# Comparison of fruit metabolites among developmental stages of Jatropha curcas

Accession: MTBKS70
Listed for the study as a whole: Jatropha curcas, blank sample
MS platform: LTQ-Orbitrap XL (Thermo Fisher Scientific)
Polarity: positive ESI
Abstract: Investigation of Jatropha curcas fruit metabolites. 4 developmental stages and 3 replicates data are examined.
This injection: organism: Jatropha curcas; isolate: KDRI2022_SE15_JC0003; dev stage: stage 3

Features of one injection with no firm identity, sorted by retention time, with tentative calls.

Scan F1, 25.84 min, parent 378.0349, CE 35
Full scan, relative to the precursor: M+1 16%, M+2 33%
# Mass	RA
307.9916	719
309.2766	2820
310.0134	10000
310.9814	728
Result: Likely inorganic or metal-containing ion. A better scan would help confirm this.

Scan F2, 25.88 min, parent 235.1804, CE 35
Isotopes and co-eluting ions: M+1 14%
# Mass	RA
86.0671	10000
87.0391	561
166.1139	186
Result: Ion formula probably C14H23N2O+. A better scan would help confirm this. Much of the strong signal is not assigned to this ion.

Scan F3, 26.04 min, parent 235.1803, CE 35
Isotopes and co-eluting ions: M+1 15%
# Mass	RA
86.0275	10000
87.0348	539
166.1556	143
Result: Ion formula probably C14H23N2O+. A better scan would help confirm this. Much of the strong signal is not assigned to this ion.

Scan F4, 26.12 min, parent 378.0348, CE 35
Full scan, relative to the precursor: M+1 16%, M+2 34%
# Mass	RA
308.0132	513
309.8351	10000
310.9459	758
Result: Likely inorganic or metal-containing ion. A better scan would help confirm this.

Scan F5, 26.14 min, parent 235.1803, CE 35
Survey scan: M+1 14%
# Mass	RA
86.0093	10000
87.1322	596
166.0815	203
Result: Ion formula probably C14H23N2O+. A better scan would help confirm this. Much of the strong signal is not assigned to this ion.

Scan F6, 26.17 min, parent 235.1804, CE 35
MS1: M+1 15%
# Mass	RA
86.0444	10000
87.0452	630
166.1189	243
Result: Ion formula probably C14H23N2O+. A better scan would help confirm this. Much of the strong signal is not assigned to this ion.

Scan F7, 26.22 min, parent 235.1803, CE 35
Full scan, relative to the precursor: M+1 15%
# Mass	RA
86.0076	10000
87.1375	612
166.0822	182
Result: Ion formula probably C14H23N2O+. A better scan would help confirm this. Much of the strong signal is not assigned to this ion.

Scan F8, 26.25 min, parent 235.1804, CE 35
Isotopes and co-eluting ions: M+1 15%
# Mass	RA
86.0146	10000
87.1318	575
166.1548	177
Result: Ion formula probably C14H23N2O+. A better scan would help confirm this.

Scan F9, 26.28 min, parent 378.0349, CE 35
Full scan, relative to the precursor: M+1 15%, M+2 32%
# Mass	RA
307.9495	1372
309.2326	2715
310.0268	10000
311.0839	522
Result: Likely inorganic or metal-containing ion. A better scan would help confirm this.

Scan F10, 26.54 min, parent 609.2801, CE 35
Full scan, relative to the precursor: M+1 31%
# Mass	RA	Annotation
195.0342	2114
366.2673	1458
368.1611	1078
397.2036	7017
398.2714	10000
436.1738	1119	C25H26NO6+ (loss of C8H15NO3)
437.2059	1243	C25H29N2O5+ (loss of C8H12O4)
448.1956	8301	C23H30NO8+ (loss of C10H11NO)
449.3315	9307
578.3113	3323
Result: [M+H]+ of C33H40N2O9; best candidate, uncertain: Reserpine, COC(=O)C1C2CC3c4[nH]c5cc(OC)ccc5c4CCN3CC2CC(OC(=O)c2cc(OC)c(OC)c(OC)c2)C1OC. A better scan would help confirm this.
Possible structures for C33H40N2O9 [M+H]+ (probability): Reserpine, COC(=O)C1C2CC3c4[nH]c5cc(OC)ccc5c4CCN3CC2CC(OC(=O)c2cc(OC)c(OC)c(OC)c2)C1OC (52%); Methoserpidine, COC(=O)C1C2CC3c4[nH]c5ccc(OC)cc5c4CCN3CC2CC(OC(=O)c2cc(OC)c(OC)c(OC)c2)C1OC (7%); COc1ccc2c3c([nH]c2c1)C1CC2C(CC(OC(=O)c4cc(OC)c(OC)c(OC)c4)C(OC)C2OC(C)=O)CN1CC3 (3%); not listed (38%)

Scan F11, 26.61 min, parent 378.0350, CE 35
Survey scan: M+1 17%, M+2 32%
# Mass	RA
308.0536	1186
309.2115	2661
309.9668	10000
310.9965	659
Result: Likely inorganic or metal-containing ion. A better scan would help confirm this.

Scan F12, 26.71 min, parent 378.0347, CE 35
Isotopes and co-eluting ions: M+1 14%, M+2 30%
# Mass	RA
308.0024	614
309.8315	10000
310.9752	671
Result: Likely inorganic or metal-containing ion. A better scan would help confirm this.

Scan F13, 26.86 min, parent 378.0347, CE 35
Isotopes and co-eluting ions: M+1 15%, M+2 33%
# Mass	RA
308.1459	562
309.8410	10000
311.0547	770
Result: Likely inorganic or metal-containing ion. A better scan would help confirm this.

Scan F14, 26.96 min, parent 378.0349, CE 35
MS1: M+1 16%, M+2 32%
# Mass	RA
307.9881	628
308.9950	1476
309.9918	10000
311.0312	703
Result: Likely inorganic or metal-containing ion. A better scan would help confirm this.

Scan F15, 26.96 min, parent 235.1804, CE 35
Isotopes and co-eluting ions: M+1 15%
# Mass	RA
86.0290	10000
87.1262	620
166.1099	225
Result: Ion formula probably C14H23N2O+. Much of the strong signal is not assigned to this ion.

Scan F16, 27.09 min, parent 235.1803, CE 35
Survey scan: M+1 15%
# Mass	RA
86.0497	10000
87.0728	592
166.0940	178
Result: Ion formula probably C14H23N2O+. Much of the strong signal is not assigned to this ion.

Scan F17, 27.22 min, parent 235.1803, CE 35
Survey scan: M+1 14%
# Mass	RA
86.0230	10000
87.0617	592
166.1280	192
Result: Ion formula probably C14H23N2O+. Much of the strong signal is not assigned to this ion.

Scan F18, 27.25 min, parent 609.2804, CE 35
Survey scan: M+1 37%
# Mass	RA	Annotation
195.0811	1653	C14H11O+
365.2157	962	C17H33O8+
366.2245	1180
369.2350	914
397.2127	5889
398.1974	10000	C23H28NO5+
437.2187	1229	C23H33O8+ (loss of C10H8N2O)
448.2698	6846
449.2243	9355
578.2181	3401
Result: [M+H]+ of C33H40N2O9; best candidate, uncertain: Reserpine, COC(=O)C1C2CC3c4[nH]c5cc(OC)ccc5c4CCN3CC2CC(OC(=O)c2cc(OC)c(OC)c(OC)c2)C1OC. A better scan would help confirm this.
Possible structures for C33H40N2O9 [M+H]+ (probability): Reserpine, COC(=O)C1C2CC3c4[nH]c5cc(OC)ccc5c4CCN3CC2CC(OC(=O)c2cc(OC)c(OC)c(OC)c2)C1OC (52%); Methoserpidine, COC(=O)C1C2CC3c4[nH]c5ccc(OC)cc5c4CCN3CC2CC(OC(=O)c2cc(OC)c(OC)c(OC)c2)C1OC (4%); not listed (44%)

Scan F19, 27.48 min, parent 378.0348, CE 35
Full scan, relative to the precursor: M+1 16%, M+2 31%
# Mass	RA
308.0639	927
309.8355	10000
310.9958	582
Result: Likely inorganic or metal-containing ion. A better scan would help confirm this.

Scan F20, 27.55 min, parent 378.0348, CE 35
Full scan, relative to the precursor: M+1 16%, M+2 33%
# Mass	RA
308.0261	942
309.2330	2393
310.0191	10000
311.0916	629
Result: Likely inorganic or metal-containing ion. A better scan would help confirm this.

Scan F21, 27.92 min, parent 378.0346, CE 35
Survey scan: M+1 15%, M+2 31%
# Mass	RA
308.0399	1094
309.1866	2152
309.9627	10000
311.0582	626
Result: Likely inorganic or metal-containing ion. A better scan would help confirm this.

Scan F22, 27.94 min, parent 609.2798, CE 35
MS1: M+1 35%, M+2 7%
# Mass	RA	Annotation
195.1252	1910
365.2338	1260	C21H33O5+
366.2891	1176
397.2142	6655
398.2484	10000	C28H32NO+
436.2683	1191
437.2836	1284
448.2316	8589
449.2137	9834
578.3326	3237
Result: [M+H]+ of C33H40N2O9; best candidate, uncertain: Reserpine, COC(=O)C1C2CC3c4[nH]c5cc(OC)ccc5c4CCN3CC2CC(OC(=O)c2cc(OC)c(OC)c(OC)c2)C1OC. A better scan would help confirm this.
Possible structures for C33H40N2O9 [M+H]+ (probability): Reserpine, COC(=O)C1C2CC3c4[nH]c5cc(OC)ccc5c4CCN3CC2CC(OC(=O)c2cc(OC)c(OC)c(OC)c2)C1OC (52%); Methoserpidine, COC(=O)C1C2CC3c4[nH]c5ccc(OC)cc5c4CCN3CC2CC(OC(=O)c2cc(OC)c(OC)c(OC)c2)C1OC (6%); not listed (42%)

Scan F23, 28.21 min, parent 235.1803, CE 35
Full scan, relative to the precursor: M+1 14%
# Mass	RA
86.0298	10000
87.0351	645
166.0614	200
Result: Ion formula probably C14H23N2O+. Much of the strong signal is not assigned to this ion.

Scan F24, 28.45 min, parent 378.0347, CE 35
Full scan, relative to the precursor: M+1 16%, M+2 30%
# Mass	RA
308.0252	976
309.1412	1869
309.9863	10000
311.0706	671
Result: Likely inorganic or metal-containing ion. A better scan would help confirm this.

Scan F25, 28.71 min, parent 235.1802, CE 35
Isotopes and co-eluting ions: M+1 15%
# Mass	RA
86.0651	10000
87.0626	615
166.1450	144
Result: Ion formula probably C14H23N2O+. Much of the strong signal is not assigned to this ion.

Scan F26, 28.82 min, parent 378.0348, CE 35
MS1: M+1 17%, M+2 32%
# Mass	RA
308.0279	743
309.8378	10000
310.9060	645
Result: Likely inorganic or metal-containing ion. A better scan would help confirm this.

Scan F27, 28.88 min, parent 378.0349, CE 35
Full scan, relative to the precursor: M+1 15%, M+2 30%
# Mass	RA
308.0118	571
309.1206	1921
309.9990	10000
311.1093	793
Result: Likely inorganic or metal-containing ion. A better scan would help confirm this.

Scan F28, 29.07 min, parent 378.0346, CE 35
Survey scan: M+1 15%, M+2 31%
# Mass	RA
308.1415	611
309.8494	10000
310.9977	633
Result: Likely inorganic or metal-containing ion. A better scan would help confirm this.

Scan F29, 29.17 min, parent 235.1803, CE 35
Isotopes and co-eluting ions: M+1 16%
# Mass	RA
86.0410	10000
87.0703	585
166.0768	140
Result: Ion formula probably C14H23N2O+. Much of the strong signal is not assigned to this ion.

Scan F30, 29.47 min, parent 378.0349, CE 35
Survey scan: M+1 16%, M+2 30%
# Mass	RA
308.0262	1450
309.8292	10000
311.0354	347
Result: Likely inorganic or metal-containing ion. A better scan would help confirm this.

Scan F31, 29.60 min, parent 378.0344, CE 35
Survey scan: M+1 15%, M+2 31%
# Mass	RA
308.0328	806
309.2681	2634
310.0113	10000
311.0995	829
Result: Likely inorganic or metal-containing ion. A better scan would help confirm this.

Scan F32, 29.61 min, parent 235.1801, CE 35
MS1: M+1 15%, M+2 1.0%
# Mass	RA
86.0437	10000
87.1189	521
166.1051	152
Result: Ion formula probably C14H23N2O+. A better scan would help confirm this. Much of the strong signal is not assigned to this ion.

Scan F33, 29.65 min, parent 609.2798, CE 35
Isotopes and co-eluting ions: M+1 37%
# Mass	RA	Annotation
195.0731	1857
366.2972	1478
368.0641	1039
369.1544	1162	C18H25O8+
397.2346	6963
398.2265	9995
437.1547	1201	C20H25N2O9+ (loss of C13H16)
448.2337	7734	C24H34NO7+ (loss of C9H7NO2)
449.2384	10000
578.3610	3657
Result: [M+H]+ of C33H40N2O9; best candidate, uncertain: Reserpine, COC(=O)C1C2CC3c4[nH]c5cc(OC)ccc5c4CCN3CC2CC(OC(=O)c2cc(OC)c(OC)c(OC)c2)C1OC. A better scan would help confirm this.
Possible structures for C33H40N2O9 [M+H]+ (probability): Reserpine, COC(=O)C1C2CC3c4[nH]c5cc(OC)ccc5c4CCN3CC2CC(OC(=O)c2cc(OC)c(OC)c(OC)c2)C1OC (58%); Methoserpidine, COC(=O)C1C2CC3c4[nH]c5ccc(OC)cc5c4CCN3CC2CC(OC(=O)c2cc(OC)c(OC)c(OC)c2)C1OC (13%); not listed (29%)

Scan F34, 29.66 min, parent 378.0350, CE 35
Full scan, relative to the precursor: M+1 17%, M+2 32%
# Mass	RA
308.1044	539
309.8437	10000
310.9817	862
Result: Likely inorganic or metal-containing ion. A better scan would help confirm this.
